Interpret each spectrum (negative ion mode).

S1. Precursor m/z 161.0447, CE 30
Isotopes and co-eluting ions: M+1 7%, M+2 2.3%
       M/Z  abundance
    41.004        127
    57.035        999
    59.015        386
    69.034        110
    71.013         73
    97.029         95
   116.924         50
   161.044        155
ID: Likely formula C6H10O5 ([M-H]-, ion C6H9O5-). It comes off at 66 s.
Peak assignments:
- 161.044 C6H9O5- precursor
- 97.029 C5H5O2- (loss of CH2O2 + H2O)
- 71.013 C3H3O2- (loss of C3H6O3)
- 69.034 C4H5O- (loss of C2H4O4)
- 59.015 C2H3O2- (loss of C4H6O3)
- 57.035 C3H5O- (loss of C3H4O4)
- 41.004 C2HO- (loss of C4H8O4)
Structure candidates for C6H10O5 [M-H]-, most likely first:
- 5,6-dihydroxy-2-oxohexanoic acid, O=C(O)C(=O)CCC(O)CO: 7%
- 1,6-anhydro-b-glucose, OC1C2COC(O2)C(O)C1O: 4%
- 3-hydroxy-5-(hydroxymethyl)oxolane-3-carboxylic acid, O=C(O)C1(O)COC(CO)C1: 3%
- not listed: 86%

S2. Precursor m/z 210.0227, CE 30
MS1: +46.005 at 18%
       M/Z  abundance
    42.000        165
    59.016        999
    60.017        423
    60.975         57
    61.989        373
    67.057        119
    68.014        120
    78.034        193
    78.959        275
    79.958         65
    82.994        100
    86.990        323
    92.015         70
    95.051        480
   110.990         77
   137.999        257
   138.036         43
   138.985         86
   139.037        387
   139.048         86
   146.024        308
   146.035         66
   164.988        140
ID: Best ion formula, uncertain: C9H8NO3S-. A better scan would help confirm this. Some main peaks are unassigned, so the spectrum may be mixed. It comes off at 66 s.

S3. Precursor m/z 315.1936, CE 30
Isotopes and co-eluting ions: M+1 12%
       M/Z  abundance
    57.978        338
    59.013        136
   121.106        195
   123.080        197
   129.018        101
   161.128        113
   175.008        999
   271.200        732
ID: Best ion formula, uncertain: C20H27O3-. A better scan would help confirm this. Some main peaks are unassigned, so the spectrum may be mixed. It comes off at 66 s.

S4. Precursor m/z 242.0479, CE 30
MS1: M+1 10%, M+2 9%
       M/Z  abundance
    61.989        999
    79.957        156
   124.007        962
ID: The ion is C10H10NO6-. What was isolated is the M+2 isotope of that ion. It comes off at 66 s.

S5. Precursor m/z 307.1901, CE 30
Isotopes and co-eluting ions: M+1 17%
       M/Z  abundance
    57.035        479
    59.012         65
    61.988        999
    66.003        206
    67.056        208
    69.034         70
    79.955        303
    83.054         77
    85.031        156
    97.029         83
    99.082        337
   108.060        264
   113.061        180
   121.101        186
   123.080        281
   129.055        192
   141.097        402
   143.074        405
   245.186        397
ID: Best ion formula, uncertain: C18H27O4-. A better scan would help confirm this. Some main peaks are unassigned, so the spectrum may be mixed. It comes off at 66 s.

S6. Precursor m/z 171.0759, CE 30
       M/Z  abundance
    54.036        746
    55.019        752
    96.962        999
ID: The ion is C7H11N2O3-. A better scan would help confirm this. The spectrum may be mixed. It comes off at 66 s.
Peak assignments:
- 55.019 C3H3O- (loss of C4H8N2O2)
- 54.036 C3H4N- (loss of C4H7NO3)

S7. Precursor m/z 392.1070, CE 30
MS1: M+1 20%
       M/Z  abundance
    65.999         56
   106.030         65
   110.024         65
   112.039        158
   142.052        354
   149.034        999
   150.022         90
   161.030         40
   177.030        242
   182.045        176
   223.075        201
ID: Candidate ion formulas, none certain: C18H22N3O3S2- 0.37. It comes off at 66 s.

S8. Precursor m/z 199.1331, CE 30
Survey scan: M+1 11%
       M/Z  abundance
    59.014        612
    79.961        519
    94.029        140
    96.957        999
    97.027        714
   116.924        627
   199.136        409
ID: Best ion formula, uncertain: C11H19O3-. Some main peaks are unassigned, so the spectrum may be mixed. It comes off at 66 s.

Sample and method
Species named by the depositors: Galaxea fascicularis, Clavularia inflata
MS platform: ABI Sciex 6600 TripleTOF
Study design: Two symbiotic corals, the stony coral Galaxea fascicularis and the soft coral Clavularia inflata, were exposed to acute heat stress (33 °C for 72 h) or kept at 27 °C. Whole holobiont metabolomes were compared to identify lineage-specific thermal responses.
Time: 72 h
Treatment: control (27 °C)
Material: whole coral holobiont
Method: HILIC, negative mode
Sample: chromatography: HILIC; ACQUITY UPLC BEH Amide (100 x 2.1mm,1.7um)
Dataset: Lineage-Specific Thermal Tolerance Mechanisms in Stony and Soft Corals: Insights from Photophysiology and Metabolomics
